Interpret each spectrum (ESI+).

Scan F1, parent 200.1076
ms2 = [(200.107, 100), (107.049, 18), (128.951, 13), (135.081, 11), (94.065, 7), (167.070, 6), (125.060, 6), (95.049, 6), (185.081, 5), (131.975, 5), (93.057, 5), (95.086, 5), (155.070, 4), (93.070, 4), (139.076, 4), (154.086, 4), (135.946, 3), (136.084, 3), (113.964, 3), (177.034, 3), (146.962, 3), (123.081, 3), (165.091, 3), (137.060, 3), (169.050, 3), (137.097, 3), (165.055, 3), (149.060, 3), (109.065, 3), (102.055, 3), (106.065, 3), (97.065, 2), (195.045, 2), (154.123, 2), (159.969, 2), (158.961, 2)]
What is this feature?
C13H14NO+; most likely C13H13NO as [M+H]+. No structure assigned. Retention time: 1.2 min.

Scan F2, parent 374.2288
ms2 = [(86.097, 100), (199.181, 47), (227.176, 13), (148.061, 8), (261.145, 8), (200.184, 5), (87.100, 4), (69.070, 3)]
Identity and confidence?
Tentatively Ile-Leu-Glu, CCC(C)C(N)C(=O)NC(CC(C)C)C(=O)NC(CCC(=O)O)C(=O)O or a related isomer (C17H31N3O6, [M+H]+). Estimated probability 0.51. Retention time: 1.3 min.
Fragment ions: 86.097 C5H12N+; 148.061 C5H10NO4+; 199.181 C11H23N2O+; 227.176 C12H23N2O2+; 261.145 C11H21N2O5+
Possible structures for C17H31N3O6 [M+H]+ (probability): 6% Ile-Ile-Glu, CCC(C)C(N)C(=O)NC(C(=O)NC(CCC(=O)O)C(=O)O)C(C)CC; 6% Leu-Leu-Glu, CC(C)CC(N)C(=O)NC(CC(C)C)C(=O)NC(CCC(=O)O)C(=O)O; 5% Ile-Leu-Glu, CCC(C)C(N)C(=O)NC(CC(C)C)C(=O)NC(CCC(=O)O)C(=O)O; 83% other

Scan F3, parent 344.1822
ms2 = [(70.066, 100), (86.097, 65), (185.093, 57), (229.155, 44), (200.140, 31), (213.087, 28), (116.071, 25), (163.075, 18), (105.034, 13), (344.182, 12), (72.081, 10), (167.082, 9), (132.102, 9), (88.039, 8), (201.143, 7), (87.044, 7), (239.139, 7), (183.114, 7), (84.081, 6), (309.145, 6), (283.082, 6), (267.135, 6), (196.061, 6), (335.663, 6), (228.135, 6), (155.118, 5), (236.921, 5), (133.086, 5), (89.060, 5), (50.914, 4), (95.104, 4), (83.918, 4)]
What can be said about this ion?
Tentatively Asp-Pro-Ile, CCC(C)C(NC(=O)C1CCCN1C(=O)C(N)CC(=O)O)C(=O)O or a related isomer (C15H25N3O6, [M+H]+). Estimated probability 0.52. Retention time: 1.4 min.
Fragment ions: 70.066 C4H8N+; 72.081 C4H10N+; 84.081 C5H10N+; 86.097 C5H12N+; 87.044 C4H7O2+; 88.039 C3H6NO2+; 89.060 C4H9O2+; 105.034 C7H5O+; 116.071 C5H10NO2+; 132.102 C6H14NO2+; 133.086 C6H13O3+; 155.118 C8H15N2O+; 163.075 C10H11O2+; 167.082 C8H11N2O2+; 183.114 C9H15N2O2+; 185.093 C8H13N2O3+; 196.061 C9H10NO4+; 200.140 C9H18N3O2+; 213.087 C9H13N2O4+; 228.135 C10H18N3O3+; 229.155 C11H21N2O3+; 239.139 C12H19N2O3+; 267.135 C13H19N2O4+ (C2H7NO2 lost); 309.145 C15H21N2O5+ (H2O + NH3 lost); 344.182 C15H26N3O6+ precursor
Possible structures for C15H25N3O6 [M+H]+ (probability): 24% Asp-Pro-Ile, CCC(C)C(NC(=O)C1CCCN1C(=O)C(N)CC(=O)O)C(=O)O; 16% Asp-Pro-Leu, CC(C)CC(NC(=O)C1CCCN1C(=O)C(N)CC(=O)O)C(=O)O; 60% other

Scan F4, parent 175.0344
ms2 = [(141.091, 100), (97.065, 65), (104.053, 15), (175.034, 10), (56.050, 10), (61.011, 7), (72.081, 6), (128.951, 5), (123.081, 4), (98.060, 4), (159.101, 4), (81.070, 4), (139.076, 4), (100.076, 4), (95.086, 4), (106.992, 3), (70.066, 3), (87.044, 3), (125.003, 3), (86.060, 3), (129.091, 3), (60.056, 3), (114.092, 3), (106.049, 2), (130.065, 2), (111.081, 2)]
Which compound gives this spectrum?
Unassigned. Retention time: 1.2 min.

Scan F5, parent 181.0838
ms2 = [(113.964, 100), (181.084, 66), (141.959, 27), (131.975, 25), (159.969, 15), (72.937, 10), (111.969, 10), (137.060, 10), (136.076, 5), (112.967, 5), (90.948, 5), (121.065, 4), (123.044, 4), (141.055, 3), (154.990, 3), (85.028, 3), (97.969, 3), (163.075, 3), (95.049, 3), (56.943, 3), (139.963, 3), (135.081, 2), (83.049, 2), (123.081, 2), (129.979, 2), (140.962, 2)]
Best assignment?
The ion is C8H14NaO3+. This ion alone may not settle the call. Much of the strong signal is not assigned to this ion. Retention time: 1.2 min.

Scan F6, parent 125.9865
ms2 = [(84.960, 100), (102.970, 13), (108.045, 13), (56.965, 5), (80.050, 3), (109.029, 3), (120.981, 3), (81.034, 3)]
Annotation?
Probably not a sample metabolite as such: calcium adduct ion, CaC3H4NO2+. Estimated probability 0.65. Retention time: 1.3 min.

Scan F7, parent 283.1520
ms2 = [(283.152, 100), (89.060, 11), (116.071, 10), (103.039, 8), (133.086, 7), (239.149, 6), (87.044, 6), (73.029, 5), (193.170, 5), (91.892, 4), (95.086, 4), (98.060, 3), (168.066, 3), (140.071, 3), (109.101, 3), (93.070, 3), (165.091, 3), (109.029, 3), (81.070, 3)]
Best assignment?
Best ion formula, uncertain: C13H24NaO5+. This spectrum alone may not be enough to confirm it. Estimated probability 0.66. Retention time: 1.3 min.
Fragment ions: 73.029 C3H5O2+; 81.070 C6H9+; 87.044 C4H7O2+; 89.060 C4H9O2+; 93.070 C7H9+; 95.086 C7H11+; 103.039 C4H7O3+; 109.029 C6H5O2+; 109.101 C8H13+; 133.086 C6H13O3+; 165.091 C10H13O2+; 283.152 C13H24NaO5+ precursor

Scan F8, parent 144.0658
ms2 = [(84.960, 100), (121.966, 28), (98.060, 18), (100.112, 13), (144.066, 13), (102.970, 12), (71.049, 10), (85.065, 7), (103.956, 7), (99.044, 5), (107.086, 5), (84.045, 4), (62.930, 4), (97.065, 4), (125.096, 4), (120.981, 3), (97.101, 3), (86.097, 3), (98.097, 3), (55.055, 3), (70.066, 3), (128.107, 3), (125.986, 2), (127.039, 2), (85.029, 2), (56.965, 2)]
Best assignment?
The ion is C6H10NO3+. This ion alone may not settle the call. Much of the strong signal is not assigned to this ion. Retention time: 1.2 min.

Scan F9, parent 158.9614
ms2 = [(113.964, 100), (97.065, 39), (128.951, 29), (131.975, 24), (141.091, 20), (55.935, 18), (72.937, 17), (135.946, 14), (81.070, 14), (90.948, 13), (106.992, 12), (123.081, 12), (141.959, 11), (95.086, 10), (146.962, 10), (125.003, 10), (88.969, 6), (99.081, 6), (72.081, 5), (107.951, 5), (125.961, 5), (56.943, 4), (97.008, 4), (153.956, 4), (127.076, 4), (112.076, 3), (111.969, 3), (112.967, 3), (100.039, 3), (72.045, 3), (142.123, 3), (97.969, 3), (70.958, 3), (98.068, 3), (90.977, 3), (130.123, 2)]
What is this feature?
Likely inorganic or metal-containing ion. Estimated probability 0.80. Retention time: 1.4 min.

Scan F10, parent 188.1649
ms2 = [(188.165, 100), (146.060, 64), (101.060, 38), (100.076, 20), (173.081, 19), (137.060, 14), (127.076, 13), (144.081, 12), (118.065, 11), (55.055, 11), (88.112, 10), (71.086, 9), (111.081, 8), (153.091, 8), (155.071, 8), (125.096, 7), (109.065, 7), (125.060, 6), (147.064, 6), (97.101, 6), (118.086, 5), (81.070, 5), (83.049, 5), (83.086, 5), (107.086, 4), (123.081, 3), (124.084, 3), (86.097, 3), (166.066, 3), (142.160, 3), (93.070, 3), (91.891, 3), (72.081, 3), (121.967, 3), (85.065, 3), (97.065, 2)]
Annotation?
C10H22NO2+; most likely C10H21NO2 as [M+H]+. No structure assigned. Retention time: 1.3 min.

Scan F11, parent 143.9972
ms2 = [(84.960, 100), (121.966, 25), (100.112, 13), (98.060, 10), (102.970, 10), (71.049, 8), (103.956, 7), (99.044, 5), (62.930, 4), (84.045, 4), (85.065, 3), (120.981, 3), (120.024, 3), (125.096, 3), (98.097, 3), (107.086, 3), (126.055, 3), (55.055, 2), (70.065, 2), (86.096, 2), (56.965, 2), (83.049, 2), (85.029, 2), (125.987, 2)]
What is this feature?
Not annotated. Retention time: 1.3 min.

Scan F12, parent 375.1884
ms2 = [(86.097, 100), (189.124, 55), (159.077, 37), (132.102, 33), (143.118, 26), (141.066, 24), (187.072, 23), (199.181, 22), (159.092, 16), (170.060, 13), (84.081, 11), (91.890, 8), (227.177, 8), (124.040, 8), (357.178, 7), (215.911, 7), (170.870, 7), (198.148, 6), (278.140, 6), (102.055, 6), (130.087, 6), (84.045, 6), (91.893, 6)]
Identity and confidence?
Best ion formula, uncertain: C15H27N4O7+. This scan alone may not settle the call. Estimated probability 0.57. Retention time: 1.3 min.
Fragment ions: 84.045 C4H6NO+; 84.081 C5H10N+; 86.097 C5H12N+; 102.055 C4H8NO2+; 124.040 C6H6NO2+; 130.087 C6H12NO2+; 132.102 C6H14NO2+; 141.066 C6H9N2O2+; 143.118 C7H15N2O+; 159.077 C6H11N2O3+; 159.092 C10H11N2+; 170.060 C11H8NO+; 187.072 C7H11N2O4+; 189.124 C8H17N2O3+; 199.181 C11H23N2O+; 357.178 C15H25N4O6+ (H2O lost)

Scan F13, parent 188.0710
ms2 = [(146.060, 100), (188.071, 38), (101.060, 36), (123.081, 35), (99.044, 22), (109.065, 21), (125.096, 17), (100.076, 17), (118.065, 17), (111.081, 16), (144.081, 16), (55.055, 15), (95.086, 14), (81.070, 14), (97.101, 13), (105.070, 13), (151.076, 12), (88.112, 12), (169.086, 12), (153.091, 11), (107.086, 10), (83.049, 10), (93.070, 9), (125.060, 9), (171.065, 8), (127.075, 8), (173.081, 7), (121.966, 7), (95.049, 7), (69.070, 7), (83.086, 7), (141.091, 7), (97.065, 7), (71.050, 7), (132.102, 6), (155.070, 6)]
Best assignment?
Best ion formula, uncertain: C11H10NO2+. Retention time: 1.3 min.

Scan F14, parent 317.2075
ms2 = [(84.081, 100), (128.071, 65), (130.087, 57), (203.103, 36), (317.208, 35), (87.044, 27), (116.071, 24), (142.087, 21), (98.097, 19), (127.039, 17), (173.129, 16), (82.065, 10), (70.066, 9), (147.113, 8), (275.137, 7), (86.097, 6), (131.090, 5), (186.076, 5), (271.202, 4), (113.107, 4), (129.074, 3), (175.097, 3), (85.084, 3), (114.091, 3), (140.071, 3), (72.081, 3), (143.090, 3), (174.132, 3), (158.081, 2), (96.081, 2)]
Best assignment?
C15H29N2O5+; most likely C15H28N2O5 as [M+H]+. No structure assigned. Likely class: Carboxylic acids and derivatives. Estimated probability 0.85. Retention time: 1.4 min.
Fragment ions: 70.066 C4H8N+; 82.065 C5H8N+; 84.081 C5H10N+; 86.097 C5H12N+; 87.044 C4H7O2+; 98.097 C6H12N+; 113.107 C6H13N2+; 116.071 C5H10NO2+; 127.039 C6H7O3+; 128.071 C6H10NO2+; 130.087 C6H12NO2+; 142.087 C7H12NO2+; 147.113 C6H15N2O2+; 173.129 C8H17N2O2+; 186.076 C8H12NO4+; 203.103 C8H15N2O4+; 271.202 C14H27N2O3+ (CH2O2 lost); 317.208 C15H29N2O5+ precursor

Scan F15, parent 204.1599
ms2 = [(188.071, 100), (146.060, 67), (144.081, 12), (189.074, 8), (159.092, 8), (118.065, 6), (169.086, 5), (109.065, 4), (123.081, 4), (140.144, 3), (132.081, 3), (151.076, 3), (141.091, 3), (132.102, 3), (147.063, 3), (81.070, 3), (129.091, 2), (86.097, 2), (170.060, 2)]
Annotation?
Best ion formula, uncertain: C10H22NO3+. This ion alone may not settle the call. Much of the strong signal is not assigned to this ion. Retention time: 1.2 min.

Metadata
Organism or sample type: Homo sapiens
Acquired on: Q Exactive
Study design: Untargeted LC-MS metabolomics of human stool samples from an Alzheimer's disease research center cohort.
Material: stool
Title: U19 Stanford ADRC Samples
Repository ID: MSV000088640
